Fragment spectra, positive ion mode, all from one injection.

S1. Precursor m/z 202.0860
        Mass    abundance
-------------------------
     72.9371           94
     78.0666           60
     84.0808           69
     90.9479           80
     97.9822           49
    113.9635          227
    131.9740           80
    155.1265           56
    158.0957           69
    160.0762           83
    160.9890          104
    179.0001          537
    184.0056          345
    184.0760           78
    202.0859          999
Tentative composition C12H12NO2+. A better scan would help confirm this. Observed at 1.1 min.

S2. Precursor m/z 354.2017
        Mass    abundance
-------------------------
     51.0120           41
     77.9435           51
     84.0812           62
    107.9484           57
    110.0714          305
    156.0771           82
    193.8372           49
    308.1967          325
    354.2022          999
Likely formula C17H27N3O5 ([M+H]+, ion C17H28N3O5+). Estimated probability 0.82. Observed at 1.2 min.
Peaks:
- 84.0812 C5H10N+
- 110.0714 C5H8N3+
- 156.0771 C6H10N3O2+
- 308.1967 C16H26N3O3+
- 354.2022 C17H28N3O5+ precursor
Candidates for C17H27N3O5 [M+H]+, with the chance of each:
- O=C(O)CCCCCCCCCC(=O)NC(Cc1cnc[nH]1)C(=O)O (in silico): 0.18
- something else: 0.82

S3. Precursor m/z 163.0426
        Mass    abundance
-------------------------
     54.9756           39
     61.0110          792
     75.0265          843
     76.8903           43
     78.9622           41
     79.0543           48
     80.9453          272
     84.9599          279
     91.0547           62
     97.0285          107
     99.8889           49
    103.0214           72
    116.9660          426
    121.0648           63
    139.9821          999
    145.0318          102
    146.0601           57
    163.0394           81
Tentative composition C6H11O3S+. Observed at 1.2 min.

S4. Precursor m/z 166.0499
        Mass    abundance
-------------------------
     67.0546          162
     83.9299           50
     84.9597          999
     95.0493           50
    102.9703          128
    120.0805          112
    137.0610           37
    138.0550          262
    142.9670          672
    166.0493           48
Tentative composition C8H8NO3+. This spectrum alone may not be enough to confirm it. Some main peaks are unassigned, so the spectrum may be mixed. Observed at 1.3 min.

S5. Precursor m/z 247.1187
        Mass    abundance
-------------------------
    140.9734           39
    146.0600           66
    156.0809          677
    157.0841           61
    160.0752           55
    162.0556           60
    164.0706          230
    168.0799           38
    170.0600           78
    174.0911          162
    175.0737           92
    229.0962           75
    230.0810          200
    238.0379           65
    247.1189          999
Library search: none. Tentative formulas, best first: C12H15N4O2+ (score 0.54, explains 69%). If C12H15N4O2+: fragments: 174.0911 C11H12NO+, 170.0600 C11H8NO+, 164.0706 C9H10NO2+, 162.0556 C9H8NO2+, 160.0752 C10H10NO+, 156.0809 C11H10N+, 146.0600 C9H8NO+. Observed at 1.5 min.

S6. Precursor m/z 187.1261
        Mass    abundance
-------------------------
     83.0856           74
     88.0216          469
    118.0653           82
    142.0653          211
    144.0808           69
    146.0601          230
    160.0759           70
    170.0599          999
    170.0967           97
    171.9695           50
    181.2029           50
Tentative composition C9H19N2S+. This spectrum alone may not be enough to confirm it. Some main peaks are unassigned, so the spectrum may be mixed. Observed at 1.6 min.

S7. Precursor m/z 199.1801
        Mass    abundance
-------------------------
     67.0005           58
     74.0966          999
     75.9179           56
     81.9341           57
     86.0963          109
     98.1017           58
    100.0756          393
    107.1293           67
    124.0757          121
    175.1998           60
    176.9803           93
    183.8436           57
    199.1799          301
Composition C11H23N2O+; not identified further. A better scan would help confirm this. Estimated probability 0.96. Observed at 1.6 min.
Peaks:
- 74.0966 C4H12N+
- 86.0963 C5H12N+
- 100.0756 C5H10NO+
- 199.1799 C11H23N2O+ precursor

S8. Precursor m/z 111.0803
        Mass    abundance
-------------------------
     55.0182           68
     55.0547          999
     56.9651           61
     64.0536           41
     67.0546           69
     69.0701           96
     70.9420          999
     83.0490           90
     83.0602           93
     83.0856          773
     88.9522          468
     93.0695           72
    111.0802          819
Composition C7H11O+; not identified further. Estimated probability 1.00. Observed at 1.8 min.
Peaks:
- 55.0182 C3H3O+
- 55.0547 C4H7+
- 67.0546 C5H7+
- 69.0701 C5H9+
- 83.0490 C5H7O+
- 83.0856 C6H11+
- 93.0695 C7H9+
- 111.0802 C7H11O+ precursor

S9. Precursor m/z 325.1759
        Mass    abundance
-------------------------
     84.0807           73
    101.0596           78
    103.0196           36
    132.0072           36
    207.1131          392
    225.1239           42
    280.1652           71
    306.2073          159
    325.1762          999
Tentative composition C16H25N2O5+. A better scan would help confirm this. Estimated probability 0.68. Observed at 1.9 min.
Peaks:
- 84.0807 C5H10N+
- 101.0596 C5H9O2+
- 207.1131 C11H15N2O2+
- 225.1239 C11H17N2O3+
- 325.1762 C16H25N2O5+ precursor

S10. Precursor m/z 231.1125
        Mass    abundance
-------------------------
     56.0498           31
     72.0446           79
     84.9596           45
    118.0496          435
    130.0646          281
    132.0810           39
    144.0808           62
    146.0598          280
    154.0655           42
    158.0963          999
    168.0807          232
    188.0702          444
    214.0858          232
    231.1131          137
[M+H]+ of C13H14N2O2, probably Tetrahydroharman-3-carboxylic acid, CC1NC(C(=O)O)Cc2c1[nH]c1ccccc21. Likely class: Harmala alkaloids. Estimated probability 0.86. Observed at 1.9 min.
Peaks:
- 72.0446 C3H6NO+
- 130.0646 C9H8N+ indolylmethyl (quinolinium)
- 144.0808 C10H10N+
- 146.0598 C9H8NO+
- 154.0655 C11H8N+
- 158.0963 C11H12N+
- 168.0807 C12H10N+
- 188.0702 C11H10NO2+
- 214.0858 C13H12NO2+
- 231.1131 C13H15N2O2+ precursor
Candidates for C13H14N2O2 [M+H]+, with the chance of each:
- Tetrahydroharman-3-carboxylic acid, CC1NC(C(=O)O)Cc2c1[nH]c1ccccc21: 0.86
- something else: 0.14

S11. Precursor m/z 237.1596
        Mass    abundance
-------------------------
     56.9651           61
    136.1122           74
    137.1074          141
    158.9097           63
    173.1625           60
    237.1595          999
Tentative composition C13H21N2O2+. Estimated probability 0.88. Observed at 1.9 min.
Peaks:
- 136.1122 C9H14N+
- 137.1074 C8H13N2+
- 237.1595 C13H21N2O2+ precursor

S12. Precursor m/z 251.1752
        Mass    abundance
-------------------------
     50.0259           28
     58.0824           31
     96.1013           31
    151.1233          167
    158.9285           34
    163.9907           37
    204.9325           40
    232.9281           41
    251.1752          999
Tentative composition C14H23N2O2+. Observed at 2.0 min.

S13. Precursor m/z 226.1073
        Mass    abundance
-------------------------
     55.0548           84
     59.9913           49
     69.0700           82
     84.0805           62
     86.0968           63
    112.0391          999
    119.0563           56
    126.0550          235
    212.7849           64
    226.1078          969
Tentative composition C11H16NO4+. Estimated probability 0.79. Observed at 2.0 min.
Peaks:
- 55.0548 C4H7+
- 69.0700 C5H9+
- 84.0805 C5H10N+
- 86.0968 C5H12N+
- 112.0391 C5H6NO2+
- 126.0550 C6H8NO2+
- 226.1078 C11H16NO4+ precursor

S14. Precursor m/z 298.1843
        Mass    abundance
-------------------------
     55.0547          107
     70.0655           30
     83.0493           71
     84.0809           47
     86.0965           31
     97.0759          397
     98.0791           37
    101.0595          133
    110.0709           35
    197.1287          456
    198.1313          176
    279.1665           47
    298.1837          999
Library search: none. No formula scored well. Low-mass fragments fit 101.0595 C5H9O2+, 97.0759 C5H9N2+, 86.0965 C5H12N+, 84.0809 C5H10N+, 83.0493 C5H7O+, 70.0655 C4H8N+, 55.0547 C4H7+. Observed at 2.1 min.

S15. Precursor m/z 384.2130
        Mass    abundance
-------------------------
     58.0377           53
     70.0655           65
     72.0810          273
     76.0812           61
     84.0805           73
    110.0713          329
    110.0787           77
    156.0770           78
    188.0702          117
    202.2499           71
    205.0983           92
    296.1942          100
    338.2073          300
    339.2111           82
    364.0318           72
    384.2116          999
Likely formula C18H29N3O6 ([M+H]+, ion C18H30N3O6+). A better scan would help confirm this. Estimated probability 0.71. Observed at 2.1 min.
Peaks:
- 70.0655 C4H8N+
- 72.0810 C4H10N+
- 84.0805 C5H10N+
- 110.0713 C5H8N3+
- 156.0770 C6H10N3O2+
- 188.0702 C11H10NO2+
- 338.2073 C17H28N3O4+
- 384.2116 C18H30N3O6+ precursor
Candidates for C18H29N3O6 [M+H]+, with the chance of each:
- O=C(O)CCCCCCCCCC(O)C(=O)NC(Cc1cnc[nH]1)C(=O)O (in silico): 0.10
- something else: 0.90

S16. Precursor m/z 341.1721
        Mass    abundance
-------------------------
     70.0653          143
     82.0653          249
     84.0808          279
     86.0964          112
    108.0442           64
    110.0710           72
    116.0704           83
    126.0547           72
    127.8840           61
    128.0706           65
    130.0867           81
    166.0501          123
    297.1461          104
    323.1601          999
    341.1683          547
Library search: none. Tentative formulas, best first: C17H21N6O2+ (score 0.72, explains 89%). If right, neutral C17H20N6O2, [M+H]+. If C17H21N6O2+: fragments: 323.1601 C17H19N6O+, 297.1461 C15H17N6O+, 130.0867 C6H12NO2+, 128.0706 C6H10NO2+, 126.0547 C6H8NO2+, 116.0704 C5H10NO2+, 110.0710 C5H8N3+, 108.0442 C6H6NO+, 86.0964 C5H12N+, 84.0808 C5H10N+, 82.0653 C5H8N+, 70.0653 C4H8N+. Observed at 2.2 min.

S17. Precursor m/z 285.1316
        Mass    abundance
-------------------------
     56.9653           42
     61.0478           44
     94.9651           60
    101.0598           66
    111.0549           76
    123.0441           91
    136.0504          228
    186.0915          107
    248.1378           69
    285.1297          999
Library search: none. No formula scored well. Low-mass fragments fit 123.0441 C7H7O2+, 111.0549 C5H7N2O+, 101.0598 C5H9O2+. Observed at 2.2 min.

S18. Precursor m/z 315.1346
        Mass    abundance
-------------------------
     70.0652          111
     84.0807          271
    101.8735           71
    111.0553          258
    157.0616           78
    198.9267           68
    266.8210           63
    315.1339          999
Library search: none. No formula scored well. Low-mass fragments fit 111.0553 C5H7N2O+, 84.0807 C5H10N+, 70.0652 C4H8N+. Commonly read as 84.0807 (lysine or pipecolate immonium), 70.0652 (proline immonium), though other structures fit. Observed at 2.2 min.

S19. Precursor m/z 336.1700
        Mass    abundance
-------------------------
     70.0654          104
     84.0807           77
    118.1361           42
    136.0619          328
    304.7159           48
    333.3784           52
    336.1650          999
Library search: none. No formula scored well. Low-mass fragments fit 84.0807 C5H10N+, 70.0654 C4H8N+. Commonly read as 84.0807 (lysine or pipecolate immonium), 70.0654 (proline immonium), though other structures fit. Observed at 2.2 min.

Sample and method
Sample origin: Mus musculus
Instrument: Q Exactive
Run details: latitude and longitude as deposited: 42.06 N, 87.67 W; strain: C57BL/6N; sleep: ad libitum; extract: methanol-water (1:1); method: C18 reverse phase, positive mode, Q Exactive; treatment: MV; material: stool; time: surgery
Project: ONR Primary - Stool
Keywords: sleep, GNPS, ONR, Stool, Metabolomics
